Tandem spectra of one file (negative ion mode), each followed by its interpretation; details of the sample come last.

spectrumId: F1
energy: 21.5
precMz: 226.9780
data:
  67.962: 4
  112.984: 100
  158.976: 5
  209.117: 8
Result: Reads as inorganic or metal-containing ion. A better scan would help confirm this. Estimated probability 0.78. tR 3.0 min.

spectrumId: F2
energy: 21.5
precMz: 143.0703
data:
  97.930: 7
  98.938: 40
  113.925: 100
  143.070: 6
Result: Reads as inorganic or metal-containing ion. Estimated probability 0.80. The spectrum may be mixed. tR 3.0 min.

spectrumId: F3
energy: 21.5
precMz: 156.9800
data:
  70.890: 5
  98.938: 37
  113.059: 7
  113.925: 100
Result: Reads as inorganic or metal-containing ion. Estimated probability 0.80. tR 3.0 min.

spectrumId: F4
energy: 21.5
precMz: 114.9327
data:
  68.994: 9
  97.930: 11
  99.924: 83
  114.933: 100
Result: Reads as inorganic or metal-containing ion. A better scan would help confirm this. Estimated probability 0.78. tR 3.0 min.

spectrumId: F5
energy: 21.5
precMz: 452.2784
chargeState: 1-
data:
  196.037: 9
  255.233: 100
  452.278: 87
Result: Fragments: 255.233 C16H31O2-, 196.037 C5H11NO5P-. Likely the lipid LPE 16:0 (C21H44NO7P, [M-H]-). Estimated probability 0.78. tR 3.0 min.

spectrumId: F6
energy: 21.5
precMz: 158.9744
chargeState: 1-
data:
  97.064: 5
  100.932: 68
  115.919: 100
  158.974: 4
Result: Reads as inorganic or metal-containing ion. Estimated probability 0.80. tR 3.0 min.

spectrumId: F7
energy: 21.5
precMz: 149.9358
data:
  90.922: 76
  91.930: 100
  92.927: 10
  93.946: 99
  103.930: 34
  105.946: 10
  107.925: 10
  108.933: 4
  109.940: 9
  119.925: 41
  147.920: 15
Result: Reads as inorganic or metal-containing ion. Estimated probability 0.80. tR 3.0 min.

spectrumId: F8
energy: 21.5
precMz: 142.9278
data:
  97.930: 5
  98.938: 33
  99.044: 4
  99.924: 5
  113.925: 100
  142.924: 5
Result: Reads as inorganic or metal-containing ion. Estimated probability 0.80. tR 3.0 min.

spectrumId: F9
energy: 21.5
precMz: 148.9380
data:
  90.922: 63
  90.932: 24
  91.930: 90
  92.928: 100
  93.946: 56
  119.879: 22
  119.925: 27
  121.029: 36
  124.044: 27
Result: Reads as inorganic or metal-containing ion. Estimated probability 0.80. The spectrum may be mixed. tR 3.0 min.

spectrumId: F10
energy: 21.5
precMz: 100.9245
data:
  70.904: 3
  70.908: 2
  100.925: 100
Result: Reads as inorganic or metal-containing ion. A better scan would help confirm this. Estimated probability 0.78. The spectrum may be mixed. tR 3.0 min.

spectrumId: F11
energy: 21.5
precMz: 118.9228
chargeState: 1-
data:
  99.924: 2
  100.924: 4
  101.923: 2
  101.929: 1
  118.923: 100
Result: Reads as inorganic or metal-containing ion. Estimated probability 0.80. tR 3.0 min.

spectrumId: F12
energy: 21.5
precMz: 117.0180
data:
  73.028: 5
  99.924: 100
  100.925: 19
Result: Reads as inorganic or metal-containing ion. Estimated probability 0.80. The spectrum may be mixed. tR 3.0 min.

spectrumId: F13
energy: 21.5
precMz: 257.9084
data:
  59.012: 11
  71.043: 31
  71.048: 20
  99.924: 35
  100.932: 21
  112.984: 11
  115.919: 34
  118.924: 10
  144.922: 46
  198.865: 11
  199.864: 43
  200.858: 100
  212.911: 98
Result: Reads as inorganic or metal-containing ion. Estimated probability 0.80. tR 3.0 min.

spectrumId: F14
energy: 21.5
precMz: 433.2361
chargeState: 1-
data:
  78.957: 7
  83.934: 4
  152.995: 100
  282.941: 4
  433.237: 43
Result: Best ion formula, uncertain: C21H38O7P-. tR 3.0 min.

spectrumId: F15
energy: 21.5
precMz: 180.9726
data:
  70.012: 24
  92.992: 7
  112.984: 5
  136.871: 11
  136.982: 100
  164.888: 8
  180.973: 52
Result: Reads as inorganic or metal-containing ion. Estimated probability 0.80. tR 3.0 min.

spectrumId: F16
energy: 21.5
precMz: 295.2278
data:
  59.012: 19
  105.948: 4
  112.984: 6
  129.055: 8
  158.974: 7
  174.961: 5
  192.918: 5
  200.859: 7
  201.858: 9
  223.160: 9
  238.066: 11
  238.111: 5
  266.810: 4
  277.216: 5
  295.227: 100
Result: Best ion formula, uncertain: C18H31O3-. A better scan would help confirm this. tR 3.0 min.

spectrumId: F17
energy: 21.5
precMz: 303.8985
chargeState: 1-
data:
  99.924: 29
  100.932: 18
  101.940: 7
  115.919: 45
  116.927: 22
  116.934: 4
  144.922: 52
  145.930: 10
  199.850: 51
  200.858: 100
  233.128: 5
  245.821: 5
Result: Reads as inorganic or metal-containing ion. Estimated probability 0.80. tR 3.0 min.

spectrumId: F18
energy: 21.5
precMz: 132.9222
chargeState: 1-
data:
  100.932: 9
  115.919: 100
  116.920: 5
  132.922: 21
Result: Reads as inorganic or metal-containing ion. A better scan would help confirm this. Estimated probability 0.77. tR 3.0 min.

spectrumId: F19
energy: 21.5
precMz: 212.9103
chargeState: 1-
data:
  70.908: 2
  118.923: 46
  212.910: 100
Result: Reads as inorganic or metal-containing ion. Estimated probability 0.80. tR 3.0 min.

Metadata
Sample origin: Solanum lycopersicum
Instrument: Thermo Q Exactive Plus Orbitrap
Treatment: hypoxia (48 h waterlogging)
Extract: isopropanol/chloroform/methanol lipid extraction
Material: roots
Strain: Moneymaker
Method: C30 reversed phase, negative mode
This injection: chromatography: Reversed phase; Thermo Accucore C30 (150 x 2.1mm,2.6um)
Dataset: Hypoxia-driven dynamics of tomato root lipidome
